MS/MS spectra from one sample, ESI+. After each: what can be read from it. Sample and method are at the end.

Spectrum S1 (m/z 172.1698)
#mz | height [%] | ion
116.1073 | 100 | C6H14NO+ (piece *N(CCCC)C(C)=O)
130.1595 | 56 | C8H20N+ (C2H2O lost)
172.1702 | 48 | C10H22NO+ (precursor)
60.0443 | 31 | C2H6NO+
74.0969 | 14 | C4H12N+ (C6H10O lost)
117.1123 | 7 | 
131.1630 | 5 | 
57.0697 | 4 | 
132.0037 | 2 | 
128.1447 | 2 | 
Result: [M+H]+ of C10H21NO, probably N,N-Dibutylacetamide, CCCCN(CCCC)C(C)=O. It comes off at 17.9 min.
Ranked candidates for C10H21NO [M+H]+: 70% N,N-Dibutylacetamide, CCCCN(CCCC)C(C)=O | 30% other

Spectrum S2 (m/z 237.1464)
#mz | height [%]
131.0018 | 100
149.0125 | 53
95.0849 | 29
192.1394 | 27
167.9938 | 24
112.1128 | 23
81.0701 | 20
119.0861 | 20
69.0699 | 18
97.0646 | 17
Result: Small ions: 112.1128 C7H14N+, 95.0849 C7H11+, 81.0701 C6H9+, 69.0699 C5H9+. No confident formula. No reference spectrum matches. It comes off at 18.1 min.

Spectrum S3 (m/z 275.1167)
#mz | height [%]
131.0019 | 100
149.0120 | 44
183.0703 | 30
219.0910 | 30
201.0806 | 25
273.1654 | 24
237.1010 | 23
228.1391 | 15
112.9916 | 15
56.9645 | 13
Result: Ion formula C18H15N2O+; adduct and structure open. A better scan would help confirm this. Some main peaks are unassigned, so the spectrum may be mixed. It comes off at 18.2 min.

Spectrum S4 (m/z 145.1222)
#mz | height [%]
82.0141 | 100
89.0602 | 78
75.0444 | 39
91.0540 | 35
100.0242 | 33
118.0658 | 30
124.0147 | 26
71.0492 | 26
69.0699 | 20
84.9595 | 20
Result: C8H17O2+; most likely C8H16O2 as [M+H]+. No structure assigned. Some main peaks are unassigned, so the spectrum may be mixed. It comes off at 18.2 min.

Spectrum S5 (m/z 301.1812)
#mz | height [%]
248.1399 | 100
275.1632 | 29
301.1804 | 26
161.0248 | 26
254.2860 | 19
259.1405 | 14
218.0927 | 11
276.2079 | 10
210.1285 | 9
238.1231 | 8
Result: Formula candidates: C19H25O3+ (score 0.15, explains 29%). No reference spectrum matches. It comes off at 18.3 min.

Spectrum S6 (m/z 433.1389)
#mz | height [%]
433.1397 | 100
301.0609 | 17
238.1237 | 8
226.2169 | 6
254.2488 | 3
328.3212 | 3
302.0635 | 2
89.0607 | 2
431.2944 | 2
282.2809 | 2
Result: Small ions: 89.0607 C4H9O2+. No confident formula. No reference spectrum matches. It comes off at 18.3 min.

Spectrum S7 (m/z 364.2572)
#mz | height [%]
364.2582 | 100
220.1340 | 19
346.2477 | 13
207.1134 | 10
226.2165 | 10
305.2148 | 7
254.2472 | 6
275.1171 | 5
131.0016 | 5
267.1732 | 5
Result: Losses from the precursor: H2O to 346.2477. Formula candidates: C20H34N3O3+ (score 0.58, explains 62%). If right, neutral C20H33N3O3, [M+H]+. If C20H34N3O3+: assigned ions: 346.2477 C20H32N3O2+, 254.2472 C16H32NO+, 226.2165 C14H28NO+, 220.1340 C13H18NO2+, 207.1134 C11H15N2O2+. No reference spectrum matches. It comes off at 18.5 min.

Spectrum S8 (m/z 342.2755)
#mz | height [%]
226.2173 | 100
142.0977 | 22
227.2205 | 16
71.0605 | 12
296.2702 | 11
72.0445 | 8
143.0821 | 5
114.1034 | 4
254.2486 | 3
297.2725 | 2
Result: Losses from the precursor: CH2O2 to 296.2702. Formula candidates: C18H36N3O3+ (score 0.85, explains 78%). If right, neutral C18H35N3O3, [M+H]+. If C18H36N3O3+: fragments: 296.2702 C17H34N3O+, 226.2173 C14H28NO+, 143.0821 C6H11N2O2+, 142.0977 C6H12N3O+, 114.1034 C5H12N3+, 72.0445 C3H6NO+, 71.0605 C3H7N2+. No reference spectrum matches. It comes off at 18.5 min.

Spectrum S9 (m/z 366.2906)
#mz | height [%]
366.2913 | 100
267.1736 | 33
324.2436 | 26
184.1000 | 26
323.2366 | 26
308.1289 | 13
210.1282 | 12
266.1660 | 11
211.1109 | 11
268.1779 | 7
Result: Losses from the precursor: C3H6 to 324.2436. Formula candidates: C24H36N3+ (score 0.21, explains 66%). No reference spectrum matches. It comes off at 18.6 min.

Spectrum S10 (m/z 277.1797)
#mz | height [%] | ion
235.1698 | 100 | C15H23O2+ (C2H2O lost)
236.1733 | 18 | 
277.1809 | 15 | C17H25O3+ (precursor)
179.1068 | 11 | C11H15O2+ (C6H10O lost)
221.1176 | 8 | C13H17O3+ (C4H8 lost)
135.0421 | 7 | 
275.2556 | 4 | 
219.1389 | 4 | C14H19O2+ (C3H6O lost)
275.1755 | 3 | 
183.1162 | 3 | 
Result: C17H25O3+; most likely C17H24O3 as [M+H]+. No structure assigned. It comes off at 18.6 min.
Ranked candidates for C17H24O3 [M+H]+: 10% (2,6-ditert-butyl-4-formylphenyl) acetate, CC(=O)Oc1c(C(C)(C)C)cc(C=O)cc1C(C)(C)C | 4% (3,6-ditert-butyl-2-formylphenyl) acetate, CC(=O)Oc1c(C(C)(C)C)ccc(C(C)(C)C)c1C=O | 4% C=C1C(C2C(CCC(C)=O)C2(C)C)=CCC1OC(C)=O | 82% other

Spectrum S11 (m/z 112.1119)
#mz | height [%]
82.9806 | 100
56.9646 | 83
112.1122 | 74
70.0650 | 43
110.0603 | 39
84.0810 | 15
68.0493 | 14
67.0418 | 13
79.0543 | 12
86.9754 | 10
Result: C7H14N+; most likely C7H13N as [M+H]+. No structure assigned. Some main peaks are unassigned, so the spectrum may be mixed. It comes off at 18.6 min.

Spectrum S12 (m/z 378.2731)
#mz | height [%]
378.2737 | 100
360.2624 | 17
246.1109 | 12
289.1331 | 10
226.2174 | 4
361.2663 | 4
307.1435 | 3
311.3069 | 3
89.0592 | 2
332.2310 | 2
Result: Losses from the precursor: H2O to 360.2624, C2H6O to 332.2310. Small ions: 89.0592 C4H9O2+. No confident formula. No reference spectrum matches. It comes off at 18.7 min.

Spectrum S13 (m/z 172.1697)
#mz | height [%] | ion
88.0759 | 100 | C4H10NO+ (C6H12 lost)
129.0700 | 42 | 
74.0601 | 40 | C3H8NO+ (C7H14 lost)
172.1703 | 39 | C10H22NO+ (precursor)
102.0918 | 38 | C5H12NO+ (C5H10 lost)
69.0699 | 19 | C5H9+
143.0851 | 18 | 
71.0852 | 18 | C5H11+
71.0489 | 13 | C4H7O+
91.0543 | 11 | 
Result: [M+H]+ of C10H21NO; best candidate, uncertain: Decanamide, CCCCCCCCCC(N)=O. Likely class: Fatty Acyls. It comes off at 18.9 min.
Ranked candidates for C10H21NO [M+H]+: 69% Decanamide, CCCCCCCCCC(N)=O | 31% other

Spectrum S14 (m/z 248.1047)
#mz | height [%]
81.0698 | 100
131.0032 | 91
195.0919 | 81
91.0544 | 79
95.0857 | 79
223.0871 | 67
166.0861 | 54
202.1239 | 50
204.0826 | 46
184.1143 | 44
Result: Small ions: 95.0857 C7H11+, 91.0544 C7H7+, 81.0698 C6H9+. Possible markers: 91.0544 (benzyl or tropylium). No confident formula. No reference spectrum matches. It comes off at 19.0 min.

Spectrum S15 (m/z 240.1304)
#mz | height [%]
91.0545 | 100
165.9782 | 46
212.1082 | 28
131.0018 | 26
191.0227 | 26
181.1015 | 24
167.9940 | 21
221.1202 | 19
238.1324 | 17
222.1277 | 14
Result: No confident formula. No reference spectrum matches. It comes off at 19.1 min.

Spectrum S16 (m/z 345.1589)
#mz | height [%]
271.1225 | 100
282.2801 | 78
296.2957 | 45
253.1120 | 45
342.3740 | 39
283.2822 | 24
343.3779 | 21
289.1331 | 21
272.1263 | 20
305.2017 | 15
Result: No confident formula. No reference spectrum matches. It comes off at 19.3 min.

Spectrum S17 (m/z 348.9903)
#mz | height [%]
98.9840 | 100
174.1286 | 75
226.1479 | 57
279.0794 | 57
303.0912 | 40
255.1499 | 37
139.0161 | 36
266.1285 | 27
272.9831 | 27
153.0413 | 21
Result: No confident formula. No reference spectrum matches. It comes off at 19.6 min.

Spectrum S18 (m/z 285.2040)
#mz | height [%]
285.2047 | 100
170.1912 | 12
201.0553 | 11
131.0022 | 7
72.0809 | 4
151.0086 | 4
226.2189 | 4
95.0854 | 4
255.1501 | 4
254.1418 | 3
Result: Small ions: 95.0854 C7H11+, 72.0809 C4H10N+. No confident formula. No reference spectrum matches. It comes off at 19.7 min.

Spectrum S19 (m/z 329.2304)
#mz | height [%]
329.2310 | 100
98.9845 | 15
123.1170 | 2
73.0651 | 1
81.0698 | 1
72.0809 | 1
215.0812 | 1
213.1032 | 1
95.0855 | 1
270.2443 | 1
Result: Small ions: 123.1170 C9H15+, 81.0698 C6H9+, 73.0651 C4H9O+, 72.0809 C4H10N+. No confident formula. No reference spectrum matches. It comes off at 19.9 min.

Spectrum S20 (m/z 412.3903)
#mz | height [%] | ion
226.2173 | 100 | C14H28NO+
308.2959 | 65 | C20H38NO+
170.1545 | 43 | C10H20NO+
309.2993 | 18 | 
227.2207 | 15 | 
86.0603 | 10 | C4H8NO+
412.3914 | 7 | C24H50N3O2+ (precursor)
171.1579 | 4 | 
394.3806 | 4 | 
119.0858 | 3 | 
Result: C24H50N3O2+; most likely C24H49N3O2 as [M+H]+. No structure assigned. It comes off at 20.0 min.

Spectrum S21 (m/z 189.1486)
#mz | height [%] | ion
73.0648 | 100 | C4H9O+
163.0331 | 24 | 
187.1122 | 21 | 
145.1016 | 9 | 
56.9645 | 8 | 
97.9918 | 7 | 
131.0019 | 6 | 
124.9905 | 6 | 
74.0686 | 6 | 
181.0532 | 6 | 
Result: C10H21O3+; most likely C10H20O3 as [M+H]+. No structure assigned. It comes off at 20.0 min.

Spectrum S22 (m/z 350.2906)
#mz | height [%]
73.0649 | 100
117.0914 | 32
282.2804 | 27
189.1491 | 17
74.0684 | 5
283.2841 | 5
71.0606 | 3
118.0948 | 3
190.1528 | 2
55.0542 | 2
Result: Formula candidates: C18H40NO5+ (score 0.57, explains 68%). If C18H40NO5+: peaks explained: 189.1491 C10H21O3+, 117.0914 C6H13O2+, 73.0649 C4H9O+. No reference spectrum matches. It comes off at 20.0 min.

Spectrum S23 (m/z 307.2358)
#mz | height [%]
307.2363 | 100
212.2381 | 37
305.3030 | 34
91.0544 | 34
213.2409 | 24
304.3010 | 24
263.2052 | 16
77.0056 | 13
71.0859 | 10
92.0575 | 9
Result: Ion formula probably C16H32N2NaO2+. This ion alone may not settle the call. It comes off at 20.2 min.

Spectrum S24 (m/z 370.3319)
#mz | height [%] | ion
322.3112 | 100 | C21H40NO+ (CH4O2 lost)
308.2958 | 74 | C20H38NO+ (C2H6O2 lost)
370.3327 | 71 | C22H44NO3+ (precursor)
352.3218 | 31 | C22H42NO2+ (H2O lost)
309.2993 | 20 | 
323.3154 | 19 | 
309.1606 | 13 | 
254.2481 | 12 | C16H32NO+
268.2649 | 10 | C17H34NO+
310.1628 | 10 | 
Result: [M+H]+ of C22H43NO3; a weak lead is N,N-bis(2-hydroxyethyl)octadeca-9,12-dien-1-amine oxide, CCCCCC=CCC=CCCCCCCCC[N+]([O-])(CCO)CCO or something close to it. It comes off at 20.2 min.
Ranked candidates for C22H43NO3 [M+H]+: 58% N,N-bis(2-hydroxyethyl)octadeca-9,12-dien-1-amine oxide, CCCCCC=CCC=CCCCCCCCC[N+]([O-])(CCO)CCO | 42% other

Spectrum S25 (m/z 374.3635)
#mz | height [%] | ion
374.3640 | 100 | C22H48NO3+ (precursor)
312.3271 | 84 | C20H42NO+ (C2H6O2 lost)
313.3307 | 20 | 
205.0510 | 12 | 
356.3535 | 7 | C22H46NO2+ (H2O lost)
204.0433 | 5 | 
88.0759 | 4 | C4H10NO+
102.0915 | 3 | 
372.2911 | 2 | 
314.3337 | 2 | 
Result: [M+H]+ of C22H47NO3; a weak lead is 2-[hexadecyl-[2-(2-hydroxyethoxy)ethyl]amino]ethanol, CCCCCCCCCCCCCCCCN(CCO)CCOCCO or something close to it. Likely class: Organonitrogen compounds. It comes off at 20.4 min.
Ranked candidates for C22H47NO3 [M+H]+: 42% 2-[hexadecyl-[2-(2-hydroxyethoxy)ethyl]amino]ethanol, CCCCCCCCCCCCCCCCN(CCO)CCOCCO | 58% other

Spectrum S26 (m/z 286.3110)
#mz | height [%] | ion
286.3114 | 100 | C18H40NO+ (precursor)
268.3007 | 16 | C18H38N+ (H2O lost)
226.2172 | 15 | 
112.1122 | 5 | C7H14N+
71.0855 | 4 | C5H11+
131.0015 | 3 | 
62.0601 | 3 | C2H8NO+
269.3048 | 3 | 
85.1016 | 2 | C6H13+
227.2207 | 2 | 
Result: C18H40NO+; most likely C18H39NO as [M+H]+. No structure assigned. It comes off at 20.5 min.

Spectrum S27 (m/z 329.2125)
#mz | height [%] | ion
161.0248 | 100 | C4H10NaO3S+
329.2129 | 77 | C16H34NaO3S+ (precursor)
195.0293 | 39 | 
160.0171 | 30 | 
98.9846 | 13 | 
312.3274 | 12 | 
282.1750 | 11 | 
310.3107 | 10 | 
83.0108 | 8 | C2H4NaO2+
300.1852 | 7 | 
Result: [M+Na]+ of C16H34O3S; a weak lead is 2-(2-dodecylsulfinylethoxy)ethanol, CCCCCCCCCCCCS(=O)CCOCCO or something close to it. Likely class: Organooxygen compounds. A better scan would help confirm this. It comes off at 20.6 min.
Ranked candidates for C16H34O3S [M+Na]+: 65% 2-(2-dodecylsulfinylethoxy)ethanol, CCCCCCCCCCCCS(=O)CCOCCO | 35% other

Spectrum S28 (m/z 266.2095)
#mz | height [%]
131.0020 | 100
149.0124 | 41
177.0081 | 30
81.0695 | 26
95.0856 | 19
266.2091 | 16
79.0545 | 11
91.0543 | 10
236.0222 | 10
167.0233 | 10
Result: Ion formula C14H29NNaO2+; adduct and structure open. This ion alone may not settle the call. Some main peaks are unassigned, so the spectrum may be mixed. It comes off at 20.6 min.

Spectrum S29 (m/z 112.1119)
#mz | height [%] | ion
112.1124 | 100 | C7H14N+ (precursor)
70.0652 | 41 | C4H8N+ (C3H6 lost)
58.0651 | 12 | C3H8N+ (C4H6 lost)
84.0811 | 11 | C5H10N+ (C2H4 lost)
81.0702 | 8 | C6H9+ (CH5N lost)
68.0495 | 8 | C4H6N+ (C3H8 lost)
82.9807 | 7 | 
56.9649 | 6 | 
79.0545 | 5 | 
83.0729 | 4 | 
Result: C7H14N+; most likely C7H13N as [M+H]+. No structure assigned. It comes off at 20.9 min.

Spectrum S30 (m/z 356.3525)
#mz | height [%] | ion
356.3532 | 100 | C22H46NO2+ (precursor)
338.3428 | 11 | C22H44NO+ (H2O lost)
106.0865 | 5 | C4H12NO2+
88.0759 | 5 | C4H10NO+
339.3464 | 3 | 
312.3273 | 1 | C20H42NO+ (C2H4O lost)
70.0652 | 1 | C4H8N+
102.0916 | 1 | C5H12NO+
83.0857 | 1 | C6H11+
69.0699 | 1 | C5H9+
Result: [M+H]+ of C22H45NO2; a weak lead is n-oleyldiethanolamine, CCCCCCCCC=CCCCCCCCCN(CCO)CCO or something close to it. It comes off at 21.0 min.
Ranked candidates: 55% n-oleyldiethanolamine, CCCCCCCCC=CCCCCCCCCN(CCO)CCO as [M+H]+ | 8% 16-cyclohexylhexadecanoic acid, O=C(O)CCCCCCCCCCCCCCCC1CCCCC1 as [M+NH4]+ | 37% other

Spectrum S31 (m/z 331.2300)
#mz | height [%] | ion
313.2207 | 100 | C18H33O2S+ (H2O lost)
295.2100 | 41 | C18H31OS+ (2 H2O lost)
87.0265 | 34 | C4H7S+
95.0856 | 32 | C7H11+
81.0701 | 29 | C6H9+
211.1159 | 28 | 
314.2239 | 24 | 
109.1014 | 21 | C8H13+
285.2259 | 21 | C17H33OS+ (CH2O2 lost)
67.0543 | 18 | C5H7+
Result: C18H35O3S+; most likely C18H34O3S as [M+H]+. No structure assigned. It comes off at 21.0 min.
Ranked candidates for C18H34O3S [M+H]+: 7% O=C(O)CCCCCCCC1CCC(CCCCCCO)S1 (in silico) | 4% 8-[3-[(2R)-2-hydroxyoctyl]thiiran-2-yl]octanoic acid, CCCCCCC(O)CC1SC1CCCCCCCC(=O)O | 89% other

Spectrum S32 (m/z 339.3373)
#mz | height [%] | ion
310.3115 | 100 | C20H40NO+ (CH3N lost)
254.2848 | 73 | C17H36N+ (C4H7NO lost)
268.3006 | 35 | C18H38N+ (C3H5NO lost)
311.3152 | 27 | 
100.0759 | 25 | C5H10NO+
255.2885 | 15 | 
280.3008 | 14 | C19H38N+ (C2H5NO lost)
339.3381 | 13 | C21H43N2O+ (precursor)
296.2957 | 9 | C19H38NO+ (C2H5N lost)
269.3044 | 8 | 
Result: C21H43N2O+; most likely C21H42N2O as [M+H]+. No structure assigned. It comes off at 21.1 min.

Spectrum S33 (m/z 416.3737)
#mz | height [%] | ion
416.3749 | 100 | C24H50NO4+ (precursor)
324.3273 | 66 | C21H42NO+ (C3H8O3 lost)
249.0775 | 32 | 
368.3538 | 23 | C23H46NO2+ (CH4O2 lost)
325.3310 | 16 | 
398.3640 | 8 | C24H48NO3+ (H2O lost)
89.0598 | 7 | 
369.3575 | 6 | 
354.3383 | 5 | C22H44NO2+ (C2H6O2 lost)
88.0758 | 5 | C4H10NO+
Result: C24H50NO4+; most likely C24H49NO4 as [M+H]+. No structure assigned. It comes off at 21.1 min.

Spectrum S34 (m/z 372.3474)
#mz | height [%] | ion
324.3271 | 100 | C21H42NO+ (CH4O2 lost)
372.3484 | 93 | C22H46NO3+ (precursor)
325.3304 | 23 | 
354.3376 | 16 | C22H44NO2+ (H2O lost)
122.0815 | 11 | C4H12NO3+
88.0759 | 9 | C4H10NO+
74.0603 | 8 | C3H8NO+
118.0864 | 6 | C5H12NO2+
355.3406 | 4 | 
83.0856 | 4 | 
Result: [M+H]+ of C22H45NO3; a weak lead is N,N-bis(2-hydroxyethyl)octadec-9-en-1-amine oxide, CCCCCCCCC=CCCCCCCCC[N+]([O-])(CCO)CCO or something close to it. It comes off at 21.3 min.
Ranked candidates for C22H45NO3 [M+H]+: 59% N,N-bis(2-hydroxyethyl)octadec-9-en-1-amine oxide, CCCCCCCCC=CCCCCCCCC[N+]([O-])(CCO)CCO | 41% other

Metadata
Mass spectrometer: maXis
Study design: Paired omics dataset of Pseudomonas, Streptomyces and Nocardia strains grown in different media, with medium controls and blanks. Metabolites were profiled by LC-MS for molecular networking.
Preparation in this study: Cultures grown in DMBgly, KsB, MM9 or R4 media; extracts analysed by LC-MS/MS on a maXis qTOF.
Medium: R4
Run type: medium control
Data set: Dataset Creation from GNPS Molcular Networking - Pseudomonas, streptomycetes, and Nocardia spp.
